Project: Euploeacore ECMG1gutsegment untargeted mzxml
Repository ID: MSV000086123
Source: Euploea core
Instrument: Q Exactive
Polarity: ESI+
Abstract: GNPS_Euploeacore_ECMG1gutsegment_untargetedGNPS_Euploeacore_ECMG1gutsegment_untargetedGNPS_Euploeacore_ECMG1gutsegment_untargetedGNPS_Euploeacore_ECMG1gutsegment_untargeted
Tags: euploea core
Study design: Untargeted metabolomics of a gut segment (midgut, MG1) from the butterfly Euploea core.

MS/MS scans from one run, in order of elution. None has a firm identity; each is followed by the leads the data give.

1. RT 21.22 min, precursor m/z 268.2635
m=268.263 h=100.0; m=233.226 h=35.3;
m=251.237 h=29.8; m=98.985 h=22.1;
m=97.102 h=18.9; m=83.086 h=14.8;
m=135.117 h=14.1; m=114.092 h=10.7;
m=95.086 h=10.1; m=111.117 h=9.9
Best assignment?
A weak lead: FA 17:1 amide, C17H33NO, [M+H]+.
Assigned peaks: m/z 83.086 C6H11+ | m/z 95.086 C7H11+ | m/z 97.102 C7H13+ | m/z 111.117 C8H15+ | m/z 114.092 C6H12NO+ | m/z 135.117 C10H15+ | m/z 233.226 C17H29+ (loss of H2O + NH3) | m/z 251.237 C17H31O+ (loss of NH3) | m/z 268.263 C17H34NO+ precursor

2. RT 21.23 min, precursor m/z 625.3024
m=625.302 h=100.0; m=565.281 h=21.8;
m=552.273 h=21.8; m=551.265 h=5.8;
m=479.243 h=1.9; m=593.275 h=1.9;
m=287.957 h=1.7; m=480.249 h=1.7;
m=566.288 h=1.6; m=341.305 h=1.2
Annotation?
C36H41N4O6+; most likely C36H40N4O6 as [M+H]+. No structure assigned.
Chance of each structure for C36H40N4O6 [M+H]+: 0.10 COC(=O)CCC1=C(C)c2cc3[nH]c(cc3C)cc3[nH]c(cc4nc(cc1n2)C(CCC(=O)OC)=C4C)c(CCC(=O)OC)c3C | 0.03 COC(=O)CCC1=C(C)c2cc3[nH]c(cc4[nH]c(cc5nc(cc1n2)C(CCC(=O)OC)=C5C)c(=C(C)O)c4C)c(=C(C)O)c3C | 0.87 none of these
Assigned peaks: m/z 480.249 C27H34N3O5+ | m/z 551.265 C33H35N4O4+ (loss of C3H6O2) | m/z 552.273 C35H38NO5+ (loss of CH3N3O) | m/z 565.281 C34H37N4O4+ (loss of C2H4O2) | m/z 593.275 C35H37N4O5+ (loss of CH4O) | m/z 625.302 C36H41N4O6+ precursor

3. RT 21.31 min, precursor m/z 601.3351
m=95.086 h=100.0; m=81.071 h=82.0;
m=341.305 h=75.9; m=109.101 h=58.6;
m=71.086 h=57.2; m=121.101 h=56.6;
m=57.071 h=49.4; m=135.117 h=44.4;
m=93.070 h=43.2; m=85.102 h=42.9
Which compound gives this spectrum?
Probably LPI 18:0, C27H53O12P, as [M+H]+.
Assigned peaks: m/z 57.071 C4H9+ | m/z 71.086 C5H11+ | m/z 81.071 C6H9+ | m/z 85.102 C6H13+ | m/z 93.070 C7H9+ | m/z 95.086 C7H11+ | m/z 109.101 C8H13+ | m/z 121.101 C9H13+ | m/z 135.117 C10H15+ | m/z 341.305 C21H41O3+

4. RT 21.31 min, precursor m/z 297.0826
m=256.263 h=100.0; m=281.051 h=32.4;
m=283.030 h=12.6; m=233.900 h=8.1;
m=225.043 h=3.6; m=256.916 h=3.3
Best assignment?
Reads as metal adduct ion.

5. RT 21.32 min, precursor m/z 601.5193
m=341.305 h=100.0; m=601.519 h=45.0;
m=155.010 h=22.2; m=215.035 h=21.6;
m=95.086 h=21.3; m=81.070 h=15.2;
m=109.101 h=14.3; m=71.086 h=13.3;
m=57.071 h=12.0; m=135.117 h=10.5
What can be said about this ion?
Ion formula probably C39H69O4+.
Assigned peaks: m/z 57.071 C4H9+ | m/z 71.086 C5H11+ | m/z 81.070 C6H9+ | m/z 95.086 C7H11+ | m/z 109.101 C8H13+ | m/z 135.117 C10H15+ | m/z 341.305 C21H41O3+ | m/z 601.519 C39H69O4+ precursor

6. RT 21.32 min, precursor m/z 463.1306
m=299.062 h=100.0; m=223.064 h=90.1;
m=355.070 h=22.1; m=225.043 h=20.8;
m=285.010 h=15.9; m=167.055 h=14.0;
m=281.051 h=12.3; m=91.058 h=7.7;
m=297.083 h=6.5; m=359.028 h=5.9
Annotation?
No annotation.

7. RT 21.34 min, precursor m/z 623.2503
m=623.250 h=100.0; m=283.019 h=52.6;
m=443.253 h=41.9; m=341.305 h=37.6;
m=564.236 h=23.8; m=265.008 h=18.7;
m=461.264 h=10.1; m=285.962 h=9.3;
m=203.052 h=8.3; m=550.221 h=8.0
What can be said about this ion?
No annotation.

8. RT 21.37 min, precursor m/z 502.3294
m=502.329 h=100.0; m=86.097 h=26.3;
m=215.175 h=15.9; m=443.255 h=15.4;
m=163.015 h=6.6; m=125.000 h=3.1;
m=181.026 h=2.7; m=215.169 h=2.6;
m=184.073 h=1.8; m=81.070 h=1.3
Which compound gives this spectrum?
Ion formula probably C26H49NO6P+.
Assigned peaks: m/z 81.070 C6H9+ | m/z 86.097 C5H12N+ | m/z 125.000 C2H6O4P+ | m/z 163.015 C5H8O4P+ | m/z 181.026 C5H10O5P+ | m/z 184.073 C5H15NO4P+ | m/z 443.255 C23H40O6P+ (loss of C3H9N) | m/z 502.329 C26H49NO6P+ precursor

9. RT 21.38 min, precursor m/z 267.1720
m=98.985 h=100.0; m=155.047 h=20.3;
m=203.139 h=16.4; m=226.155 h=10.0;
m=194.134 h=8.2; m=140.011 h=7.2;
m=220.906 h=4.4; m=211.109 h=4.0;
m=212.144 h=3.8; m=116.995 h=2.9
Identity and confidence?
Tentatively Tributyl phosphate, CCCCOP(=O)(OCCCC)OCCCC or a related isomer (C12H27O4P, [M+H]+).
Chance of each structure for C12H27O4P [M+H]+: 0.29 Tributyl phosphate, CCCCOP(=O)(OCCCC)OCCCC | 0.09 Triisobutyl phosphate, CC(C)COP(=O)(OCC(C)C)OCC(C)C | 0.62 none of these
Assigned peaks: m/z 98.985 H4O4P+ | m/z 155.047 C4H12O4P+

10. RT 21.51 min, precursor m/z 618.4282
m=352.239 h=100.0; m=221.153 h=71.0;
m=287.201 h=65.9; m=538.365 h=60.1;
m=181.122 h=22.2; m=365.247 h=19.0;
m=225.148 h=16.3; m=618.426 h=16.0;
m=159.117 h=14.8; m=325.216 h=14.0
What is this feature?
Candidate ion formulas, none certain: C36H61NO5P+ (100% of fragment height). Small ions: 159.117 C12H15+.

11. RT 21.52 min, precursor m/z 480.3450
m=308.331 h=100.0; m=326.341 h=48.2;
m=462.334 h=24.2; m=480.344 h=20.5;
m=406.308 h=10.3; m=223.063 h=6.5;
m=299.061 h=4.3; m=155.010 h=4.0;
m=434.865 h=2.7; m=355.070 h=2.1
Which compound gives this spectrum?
Probably LPE O-19:1, C24H50NO6P, as [M+H]+.
Assigned peaks: m/z 308.331 C21H42N+ | m/z 326.341 C21H44NO+ | m/z 406.308 C21H45NO4P+ (loss of C3H6O2) | m/z 462.334 C24H49NO5P+ (loss of H2O) | m/z 480.344 C24H51NO6P+ precursor

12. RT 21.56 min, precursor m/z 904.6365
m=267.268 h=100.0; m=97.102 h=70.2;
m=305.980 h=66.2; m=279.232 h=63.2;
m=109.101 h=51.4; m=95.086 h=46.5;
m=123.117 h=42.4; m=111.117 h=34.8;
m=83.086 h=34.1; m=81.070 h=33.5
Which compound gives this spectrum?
Small ions: 123.117 C9H15+, 111.117 C8H15+, 109.101 C8H13+, 97.102 C7H13+, 95.086 C7H11+, 83.086 C6H11+, 81.070 C6H9+.

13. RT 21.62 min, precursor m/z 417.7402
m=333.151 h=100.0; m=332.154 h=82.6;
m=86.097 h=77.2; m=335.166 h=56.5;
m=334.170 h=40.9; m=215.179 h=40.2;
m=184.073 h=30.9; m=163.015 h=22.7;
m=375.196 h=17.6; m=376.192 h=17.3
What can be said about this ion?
Small ions: 86.097 C5H12N+.

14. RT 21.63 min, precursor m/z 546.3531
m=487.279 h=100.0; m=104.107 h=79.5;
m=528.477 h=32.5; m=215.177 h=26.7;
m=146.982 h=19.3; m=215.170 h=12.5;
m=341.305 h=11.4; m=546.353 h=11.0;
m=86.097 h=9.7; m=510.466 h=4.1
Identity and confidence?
A weak lead: LPC 18:0, C26H54NO7P, [M+Na]+.
Assigned peaks: m/z 86.097 C5H12N+ | m/z 104.107 C5H14NO+ | m/z 146.982 C2H5NaO4P+ | m/z 341.305 C21H41O3+ | m/z 487.279 C23H45NaO7P+ (loss of C3H9N) | m/z 546.353 C26H54NNaO7P+ precursor

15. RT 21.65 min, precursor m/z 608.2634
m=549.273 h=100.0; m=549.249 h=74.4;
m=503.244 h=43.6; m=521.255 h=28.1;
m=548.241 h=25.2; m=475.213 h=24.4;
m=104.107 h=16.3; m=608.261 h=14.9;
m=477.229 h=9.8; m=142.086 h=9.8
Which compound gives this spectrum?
Losses from the precursor: C2H4O2 to 548.241. Small ions: 104.107 C5H14NO+. Possible markers: 104.107 (choline).

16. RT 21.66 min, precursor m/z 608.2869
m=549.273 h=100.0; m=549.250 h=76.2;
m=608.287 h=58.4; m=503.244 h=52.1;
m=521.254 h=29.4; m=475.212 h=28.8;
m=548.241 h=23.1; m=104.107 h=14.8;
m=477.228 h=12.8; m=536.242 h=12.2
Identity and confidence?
Candidate ion formulas, none certain: C34H42NO9+ (100% of fragment height). Small ions: 104.107 C5H14NO+.

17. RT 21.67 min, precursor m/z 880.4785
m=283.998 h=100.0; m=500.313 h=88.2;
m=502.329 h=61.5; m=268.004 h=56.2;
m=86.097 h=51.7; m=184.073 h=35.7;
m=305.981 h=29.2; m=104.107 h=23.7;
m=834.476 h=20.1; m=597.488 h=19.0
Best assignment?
Losses from the precursor: CH2O2 to 834.476. Small ions: 104.107 C5H14NO+, 86.097 C5H12N+. Possible markers: 104.107 (choline).

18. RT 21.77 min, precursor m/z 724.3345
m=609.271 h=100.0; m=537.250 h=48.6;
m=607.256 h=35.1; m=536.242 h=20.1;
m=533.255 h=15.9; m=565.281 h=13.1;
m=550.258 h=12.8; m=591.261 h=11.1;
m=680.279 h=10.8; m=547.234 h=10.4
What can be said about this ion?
Candidate ion formulas, none certain: C39H50NO12+ (86% of fragment height).

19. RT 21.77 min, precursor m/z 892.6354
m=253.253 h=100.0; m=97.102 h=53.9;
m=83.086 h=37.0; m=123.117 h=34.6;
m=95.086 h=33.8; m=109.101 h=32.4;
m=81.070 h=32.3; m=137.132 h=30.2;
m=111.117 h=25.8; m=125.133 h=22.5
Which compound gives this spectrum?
Small ions: 137.132 C10H17+, 125.133 C9H17+, 123.117 C9H15+, 111.117 C8H15+, 109.101 C8H13+, 97.102 C7H13+, 95.086 C7H11+, 83.086 C6H11+, 81.070 C6H9+.

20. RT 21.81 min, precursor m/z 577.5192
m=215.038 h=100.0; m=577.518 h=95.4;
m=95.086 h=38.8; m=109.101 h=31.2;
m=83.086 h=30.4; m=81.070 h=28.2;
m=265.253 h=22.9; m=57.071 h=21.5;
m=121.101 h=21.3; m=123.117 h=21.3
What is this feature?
Composition C37H69O4+; not identified further.
Assigned peaks: m/z 57.071 C4H9+ | m/z 81.070 C6H9+ | m/z 83.086 C6H11+ | m/z 95.086 C7H11+ | m/z 109.101 C8H13+ | m/z 121.101 C9H13+ | m/z 123.117 C9H15+ | m/z 265.253 C18H33O+ | m/z 577.518 C37H69O4+ precursor

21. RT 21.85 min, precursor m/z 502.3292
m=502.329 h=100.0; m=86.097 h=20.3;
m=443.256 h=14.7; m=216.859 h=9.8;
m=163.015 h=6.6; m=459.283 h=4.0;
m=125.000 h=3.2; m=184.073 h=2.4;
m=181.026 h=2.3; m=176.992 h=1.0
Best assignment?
Ion formula probably C26H49NO6P+.
Assigned peaks: m/z 86.097 C5H12N+ | m/z 125.000 C2H6O4P+ | m/z 163.015 C5H8O4P+ | m/z 181.026 C5H10O5P+ | m/z 184.073 C5H15NO4P+ | m/z 443.256 C23H40O6P+ (loss of C3H9N) | m/z 502.329 C26H49NO6P+ precursor

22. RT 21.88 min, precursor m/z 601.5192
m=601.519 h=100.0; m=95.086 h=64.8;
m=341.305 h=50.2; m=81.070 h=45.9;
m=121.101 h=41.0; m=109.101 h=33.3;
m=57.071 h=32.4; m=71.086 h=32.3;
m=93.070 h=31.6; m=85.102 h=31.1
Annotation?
Ion formula probably C39H69O4+.
Assigned peaks: m/z 57.071 C4H9+ | m/z 71.086 C5H11+ | m/z 81.070 C6H9+ | m/z 85.102 C6H13+ | m/z 93.070 C7H9+ | m/z 95.086 C7H11+ | m/z 109.101 C8H13+ | m/z 121.101 C9H13+ | m/z 341.305 C21H41O3+ | m/z 601.519 C39H69O4+ precursor

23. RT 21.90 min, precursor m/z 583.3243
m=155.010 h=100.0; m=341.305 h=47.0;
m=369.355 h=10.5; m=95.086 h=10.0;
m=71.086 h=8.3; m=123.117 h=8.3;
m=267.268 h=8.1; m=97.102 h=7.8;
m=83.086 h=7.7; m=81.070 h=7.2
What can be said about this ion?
A weak lead: LPI 18:0, C27H53O12P, [M+H-H2O]+.
Assigned peaks: m/z 71.086 C5H11+ | m/z 81.070 C6H9+ | m/z 83.086 C6H11+ | m/z 95.086 C7H11+ | m/z 97.102 C7H13+ | m/z 123.117 C9H15+ | m/z 155.010 C3H8O5P+ | m/z 267.268 C18H35O+ | m/z 341.305 C21H41O3+

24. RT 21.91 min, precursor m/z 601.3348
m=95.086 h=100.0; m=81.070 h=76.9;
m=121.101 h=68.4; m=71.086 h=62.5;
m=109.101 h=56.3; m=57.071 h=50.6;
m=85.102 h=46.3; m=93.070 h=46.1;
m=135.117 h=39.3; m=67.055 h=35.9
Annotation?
Ion formula probably C27H54O12P+. Another ion of the same compound would help confirm this.
Assigned peaks: m/z 57.071 C4H9+ | m/z 67.055 C5H7+ | m/z 71.086 C5H11+ | m/z 81.070 C6H9+ | m/z 85.102 C6H13+ | m/z 93.070 C7H9+ | m/z 95.086 C7H11+ | m/z 109.101 C8H13+ | m/z 121.101 C9H13+ | m/z 135.117 C10H15+

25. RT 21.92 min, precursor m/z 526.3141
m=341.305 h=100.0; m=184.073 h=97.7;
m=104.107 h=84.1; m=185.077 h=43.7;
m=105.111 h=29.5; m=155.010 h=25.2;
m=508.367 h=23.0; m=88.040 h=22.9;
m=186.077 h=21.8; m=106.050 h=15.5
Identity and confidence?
A weak lead: LPS 18:0, C24H48NO9P, [M+H]+. This scan alone may not settle the call.
Assigned peaks: m/z 88.040 C3H6NO2+ | m/z 104.107 C5H14NO+ | m/z 106.050 C3H8NO3+ | m/z 155.010 C3H8O5P+ | m/z 184.073 C5H15NO4P+ | m/z 341.305 C21H41O3+

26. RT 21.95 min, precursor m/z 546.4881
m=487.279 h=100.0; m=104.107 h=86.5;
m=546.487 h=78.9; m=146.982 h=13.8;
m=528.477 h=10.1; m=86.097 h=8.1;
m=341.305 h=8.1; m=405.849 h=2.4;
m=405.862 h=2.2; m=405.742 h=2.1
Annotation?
Losses from the precursor: H2O to 528.477. Small ions: 104.107 C5H14NO+, 86.097 C5H12N+. Possible markers: 104.107 (choline).

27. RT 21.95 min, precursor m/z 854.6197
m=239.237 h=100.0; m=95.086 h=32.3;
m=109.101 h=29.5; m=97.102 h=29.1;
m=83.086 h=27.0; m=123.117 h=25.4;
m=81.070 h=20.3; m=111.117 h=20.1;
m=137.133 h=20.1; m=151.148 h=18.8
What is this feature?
Small ions: 151.148 C11H19+, 137.133 C10H17+, 123.117 C9H15+, 111.117 C8H15+, 109.101 C8H13+, 97.102 C7H13+, 95.086 C7H11+, 83.086 C6H11+, 81.070 C6H9+.

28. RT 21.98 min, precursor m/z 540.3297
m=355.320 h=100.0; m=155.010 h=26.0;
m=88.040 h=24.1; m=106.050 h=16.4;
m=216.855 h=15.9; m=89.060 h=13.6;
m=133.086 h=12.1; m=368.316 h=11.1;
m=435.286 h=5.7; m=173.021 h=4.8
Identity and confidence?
A weak lead: LPS 19:0, C25H50NO9P, [M+H]+.
Assigned peaks: m/z 88.040 C3H6NO2+ | m/z 89.060 C4H9O2+ | m/z 106.050 C3H8NO3+ | m/z 133.086 C6H13O3+ | m/z 155.010 C3H8O5P+ | m/z 173.021 C3H10O6P+ | m/z 355.320 C22H43O3+ | m/z 368.316 C22H42NO3+ | m/z 435.286 C22H44O6P+

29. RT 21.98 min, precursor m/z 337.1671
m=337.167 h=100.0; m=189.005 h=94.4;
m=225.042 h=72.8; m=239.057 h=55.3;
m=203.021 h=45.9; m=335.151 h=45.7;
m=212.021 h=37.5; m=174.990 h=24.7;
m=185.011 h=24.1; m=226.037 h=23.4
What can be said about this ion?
Reads as metal adduct ion.

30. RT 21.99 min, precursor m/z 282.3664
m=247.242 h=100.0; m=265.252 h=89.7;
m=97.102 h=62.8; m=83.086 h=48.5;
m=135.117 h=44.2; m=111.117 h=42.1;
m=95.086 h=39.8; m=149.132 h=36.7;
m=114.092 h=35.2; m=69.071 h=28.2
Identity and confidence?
Small ions: 69.071 C5H9+.

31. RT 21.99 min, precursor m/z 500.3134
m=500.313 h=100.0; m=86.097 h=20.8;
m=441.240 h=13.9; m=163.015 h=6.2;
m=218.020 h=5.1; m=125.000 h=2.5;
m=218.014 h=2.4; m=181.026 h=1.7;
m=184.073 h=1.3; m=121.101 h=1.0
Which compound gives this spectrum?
A weak lead: LPC 18:3, C26H48NO7P, [M+H-H2O]+.
Assigned peaks: m/z 86.097 C5H12N+ | m/z 121.101 C9H13+ | m/z 125.000 C2H6O4P+ | m/z 163.015 C5H8O4P+ | m/z 181.026 C5H10O5P+ | m/z 184.073 C5H15NO4P+ | m/z 218.014 C11H7O3P+• | m/z 218.020 C7H9NO5P+ | m/z 441.240 C23H38O6P+ (loss of C3H9N) | m/z 500.313 C26H47NO6P+ precursor

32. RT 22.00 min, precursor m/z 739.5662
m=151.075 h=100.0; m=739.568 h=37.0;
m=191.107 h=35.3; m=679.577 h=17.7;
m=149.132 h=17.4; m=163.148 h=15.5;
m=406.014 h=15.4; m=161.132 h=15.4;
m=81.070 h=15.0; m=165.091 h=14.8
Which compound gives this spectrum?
Small ions: 163.148 C12H19+, 161.132 C12H17+, 149.132 C11H17+, 81.070 C6H9+.

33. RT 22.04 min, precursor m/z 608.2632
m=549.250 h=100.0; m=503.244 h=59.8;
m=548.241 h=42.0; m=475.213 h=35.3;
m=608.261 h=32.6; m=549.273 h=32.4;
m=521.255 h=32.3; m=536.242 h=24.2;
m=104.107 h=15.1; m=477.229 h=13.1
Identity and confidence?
Losses from the precursor: C2H4O2 to 548.241. Small ions: 104.107 C5H14NO+. Possible markers: 104.107 (choline).

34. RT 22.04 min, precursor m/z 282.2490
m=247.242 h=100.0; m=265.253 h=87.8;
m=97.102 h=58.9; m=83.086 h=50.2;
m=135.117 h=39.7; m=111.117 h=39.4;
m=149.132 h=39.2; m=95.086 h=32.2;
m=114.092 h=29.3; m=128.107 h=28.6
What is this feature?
No annotation.
